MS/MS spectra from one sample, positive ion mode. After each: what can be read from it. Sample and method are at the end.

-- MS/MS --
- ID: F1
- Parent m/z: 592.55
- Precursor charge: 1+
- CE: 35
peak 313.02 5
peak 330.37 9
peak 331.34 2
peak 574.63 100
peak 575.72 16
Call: Likely inorganic or metal-containing ion. This scan alone may not settle the call. It comes off at 6069 s.

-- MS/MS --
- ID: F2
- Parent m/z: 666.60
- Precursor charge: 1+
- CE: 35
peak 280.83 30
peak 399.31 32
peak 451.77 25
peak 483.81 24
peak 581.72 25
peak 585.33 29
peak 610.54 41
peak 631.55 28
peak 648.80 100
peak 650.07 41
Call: Likely inorganic or metal-containing ion. It comes off at 6069 s.

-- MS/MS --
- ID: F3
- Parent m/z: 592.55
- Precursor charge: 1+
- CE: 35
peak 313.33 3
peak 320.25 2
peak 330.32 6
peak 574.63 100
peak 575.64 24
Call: Likely inorganic or metal-containing ion. This scan alone may not settle the call. It comes off at 6070 s.

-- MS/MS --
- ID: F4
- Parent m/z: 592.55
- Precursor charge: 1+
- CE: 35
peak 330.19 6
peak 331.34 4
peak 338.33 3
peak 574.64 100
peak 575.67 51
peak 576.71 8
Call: Likely inorganic or metal-containing ion. It comes off at 6071 s.

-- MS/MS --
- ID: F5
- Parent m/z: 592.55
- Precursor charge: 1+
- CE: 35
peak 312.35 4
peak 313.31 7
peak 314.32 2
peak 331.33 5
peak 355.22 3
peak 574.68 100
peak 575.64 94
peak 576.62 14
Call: Likely inorganic or metal-containing ion. This scan alone may not settle the call. It comes off at 6074 s.

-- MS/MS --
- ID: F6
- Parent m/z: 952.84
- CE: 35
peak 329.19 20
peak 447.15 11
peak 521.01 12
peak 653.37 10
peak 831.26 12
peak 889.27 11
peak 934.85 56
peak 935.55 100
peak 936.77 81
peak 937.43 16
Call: Best ion formula, uncertain: C62H111O6+. The selected precursor is its M+1 isotope peak. The spectrum may be mixed. It comes off at 6080 s.

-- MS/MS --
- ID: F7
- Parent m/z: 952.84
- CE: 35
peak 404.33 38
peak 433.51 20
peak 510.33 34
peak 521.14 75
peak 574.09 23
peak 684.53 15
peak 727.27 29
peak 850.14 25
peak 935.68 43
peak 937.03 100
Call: Best ion formula, uncertain: C62H111O6+. The selected precursor is its M+1 isotope peak. The spectrum may be mixed. It comes off at 6083 s.

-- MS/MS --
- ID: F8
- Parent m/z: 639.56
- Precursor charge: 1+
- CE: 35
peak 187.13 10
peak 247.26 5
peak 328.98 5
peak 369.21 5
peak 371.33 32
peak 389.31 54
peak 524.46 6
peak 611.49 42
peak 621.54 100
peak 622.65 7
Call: Best ion formula, uncertain: C39H75O6+. It comes off at 6092 s.

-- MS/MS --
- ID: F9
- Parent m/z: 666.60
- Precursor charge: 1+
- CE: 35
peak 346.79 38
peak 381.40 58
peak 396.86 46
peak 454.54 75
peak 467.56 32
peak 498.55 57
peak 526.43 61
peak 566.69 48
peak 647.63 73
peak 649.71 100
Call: Likely inorganic or metal-containing ion. It comes off at 6094 s.

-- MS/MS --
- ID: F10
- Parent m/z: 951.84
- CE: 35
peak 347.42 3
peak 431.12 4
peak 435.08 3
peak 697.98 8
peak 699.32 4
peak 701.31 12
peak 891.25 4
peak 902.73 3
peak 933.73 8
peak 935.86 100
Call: Best ion formula, uncertain: C62H111O6+. This scan alone may not settle the call. It comes off at 6101 s.

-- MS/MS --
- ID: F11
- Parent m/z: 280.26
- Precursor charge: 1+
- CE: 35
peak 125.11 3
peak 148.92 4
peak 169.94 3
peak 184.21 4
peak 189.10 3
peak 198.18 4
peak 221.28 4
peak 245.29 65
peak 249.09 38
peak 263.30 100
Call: Best ion formula, uncertain: C18H34NO+. This scan alone may not settle the call. It comes off at 6110 s.

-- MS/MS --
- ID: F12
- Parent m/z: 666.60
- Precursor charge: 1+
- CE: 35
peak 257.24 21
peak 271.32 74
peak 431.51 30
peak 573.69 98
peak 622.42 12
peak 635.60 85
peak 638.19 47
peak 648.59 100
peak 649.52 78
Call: Likely inorganic or metal-containing ion. It comes off at 6145 s.

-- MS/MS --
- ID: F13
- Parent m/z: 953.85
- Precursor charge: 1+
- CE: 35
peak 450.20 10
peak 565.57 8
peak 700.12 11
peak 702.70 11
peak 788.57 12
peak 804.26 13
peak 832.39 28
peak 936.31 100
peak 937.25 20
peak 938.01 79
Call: Best ion formula, uncertain: C62H113O6+. It comes off at 6146 s.

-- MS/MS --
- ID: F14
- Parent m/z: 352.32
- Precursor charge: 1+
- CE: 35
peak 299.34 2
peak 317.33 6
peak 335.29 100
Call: Best ion formula, uncertain: C22H42NO2+. This scan alone may not settle the call. It comes off at 6159 s.

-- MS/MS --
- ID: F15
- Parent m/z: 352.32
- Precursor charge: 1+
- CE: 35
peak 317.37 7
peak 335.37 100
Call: Best ion formula, uncertain: C22H42NO2+. This scan alone may not settle the call. It comes off at 6161 s.

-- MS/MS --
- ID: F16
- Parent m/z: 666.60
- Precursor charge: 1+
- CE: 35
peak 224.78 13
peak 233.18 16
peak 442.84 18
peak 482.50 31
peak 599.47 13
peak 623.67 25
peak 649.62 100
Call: Likely inorganic or metal-containing ion. It comes off at 6167 s.

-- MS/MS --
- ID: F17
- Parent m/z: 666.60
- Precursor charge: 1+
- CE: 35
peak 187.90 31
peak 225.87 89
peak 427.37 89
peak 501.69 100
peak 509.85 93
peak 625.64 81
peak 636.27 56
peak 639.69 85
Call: Likely inorganic or metal-containing ion. It comes off at 6188 s.

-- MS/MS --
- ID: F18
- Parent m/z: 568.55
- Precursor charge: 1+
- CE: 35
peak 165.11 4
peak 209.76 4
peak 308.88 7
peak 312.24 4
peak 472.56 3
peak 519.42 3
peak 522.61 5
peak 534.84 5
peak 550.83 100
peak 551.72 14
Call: Likely inorganic or metal-containing ion. It comes off at 6273 s.

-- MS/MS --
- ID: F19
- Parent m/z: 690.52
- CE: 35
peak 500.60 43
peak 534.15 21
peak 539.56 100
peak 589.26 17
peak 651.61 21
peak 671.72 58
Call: Likely inorganic or metal-containing ion. It comes off at 6281 s.

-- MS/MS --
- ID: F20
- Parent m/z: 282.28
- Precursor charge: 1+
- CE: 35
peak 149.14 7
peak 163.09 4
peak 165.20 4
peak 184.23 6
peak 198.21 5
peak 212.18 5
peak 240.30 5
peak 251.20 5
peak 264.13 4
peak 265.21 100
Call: Composition C18H36NO+; not identified further. This scan alone may not settle the call. It comes off at 6286 s.

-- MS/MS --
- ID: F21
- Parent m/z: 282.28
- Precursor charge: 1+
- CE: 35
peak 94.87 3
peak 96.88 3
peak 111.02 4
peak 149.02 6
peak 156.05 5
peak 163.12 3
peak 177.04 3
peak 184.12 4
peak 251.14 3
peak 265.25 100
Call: Best ion formula, uncertain: C18H36NO+. It comes off at 6287 s.

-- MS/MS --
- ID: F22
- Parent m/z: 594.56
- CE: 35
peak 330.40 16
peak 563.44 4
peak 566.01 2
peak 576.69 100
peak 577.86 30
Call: Likely inorganic or metal-containing ion. This scan alone may not settle the call. It comes off at 6288 s.

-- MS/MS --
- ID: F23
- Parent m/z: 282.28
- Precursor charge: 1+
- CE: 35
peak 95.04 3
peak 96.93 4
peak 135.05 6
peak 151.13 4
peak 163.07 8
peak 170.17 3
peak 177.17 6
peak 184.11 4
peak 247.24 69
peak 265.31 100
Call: Composition C18H36NO+; not identified further. This scan alone may not settle the call. It comes off at 6289 s.

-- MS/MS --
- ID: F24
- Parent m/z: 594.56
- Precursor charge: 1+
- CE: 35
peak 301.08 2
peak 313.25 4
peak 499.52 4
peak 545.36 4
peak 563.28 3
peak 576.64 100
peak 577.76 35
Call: Likely inorganic or metal-containing ion. It comes off at 6289 s.

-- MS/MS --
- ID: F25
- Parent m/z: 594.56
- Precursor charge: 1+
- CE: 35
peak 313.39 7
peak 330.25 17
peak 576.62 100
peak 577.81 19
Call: Likely inorganic or metal-containing ion. This scan alone may not settle the call. It comes off at 6291 s.

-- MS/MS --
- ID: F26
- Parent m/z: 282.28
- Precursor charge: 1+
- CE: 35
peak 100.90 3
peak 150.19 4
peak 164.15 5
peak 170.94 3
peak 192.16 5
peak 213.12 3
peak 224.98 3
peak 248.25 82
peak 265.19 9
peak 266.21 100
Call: Best ion formula, uncertain: C18H36NO+. This scan alone may not settle the call. It comes off at 6293 s.

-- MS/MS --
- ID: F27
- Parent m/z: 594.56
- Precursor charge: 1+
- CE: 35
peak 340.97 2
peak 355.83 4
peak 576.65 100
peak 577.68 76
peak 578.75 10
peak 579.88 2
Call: Likely inorganic or metal-containing ion. It comes off at 6293 s.

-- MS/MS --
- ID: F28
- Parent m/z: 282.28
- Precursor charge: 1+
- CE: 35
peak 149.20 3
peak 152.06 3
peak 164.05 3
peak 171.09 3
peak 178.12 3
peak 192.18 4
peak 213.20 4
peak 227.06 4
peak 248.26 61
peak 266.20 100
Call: Best ion formula, uncertain: C18H36NO+. This scan alone may not settle the call. It comes off at 6294 s.

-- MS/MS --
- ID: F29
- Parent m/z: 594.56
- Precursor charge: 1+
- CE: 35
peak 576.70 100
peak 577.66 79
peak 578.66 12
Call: Likely inorganic or metal-containing ion. It comes off at 6295 s.

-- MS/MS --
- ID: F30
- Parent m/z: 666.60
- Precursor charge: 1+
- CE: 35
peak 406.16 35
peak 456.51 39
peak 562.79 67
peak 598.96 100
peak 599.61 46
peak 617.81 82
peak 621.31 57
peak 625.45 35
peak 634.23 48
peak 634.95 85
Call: Likely inorganic or metal-containing ion. It comes off at 6300 s.

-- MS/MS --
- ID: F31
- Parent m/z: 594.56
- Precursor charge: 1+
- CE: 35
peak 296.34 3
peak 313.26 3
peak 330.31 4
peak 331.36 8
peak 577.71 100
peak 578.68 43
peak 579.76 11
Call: Likely inorganic or metal-containing ion. This scan alone may not settle the call. It comes off at 6300 s.

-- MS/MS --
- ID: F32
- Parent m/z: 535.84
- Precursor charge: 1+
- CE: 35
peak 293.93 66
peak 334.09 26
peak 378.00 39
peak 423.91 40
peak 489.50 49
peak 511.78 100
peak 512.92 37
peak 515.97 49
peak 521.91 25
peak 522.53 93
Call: Likely inorganic or metal-containing ion. It comes off at 6307 s.

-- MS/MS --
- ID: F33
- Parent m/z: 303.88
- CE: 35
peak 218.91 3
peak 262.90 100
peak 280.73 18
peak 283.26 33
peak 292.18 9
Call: Likely inorganic or metal-containing ion. It comes off at 6310 s.

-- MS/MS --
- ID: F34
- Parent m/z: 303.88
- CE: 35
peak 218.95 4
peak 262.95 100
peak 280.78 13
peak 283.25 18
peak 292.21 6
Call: Likely inorganic or metal-containing ion. It comes off at 6311 s.

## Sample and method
Mass spectrometer: LTQ-FT (Thermo Fisher Scientific)
Sample: blank injection
Data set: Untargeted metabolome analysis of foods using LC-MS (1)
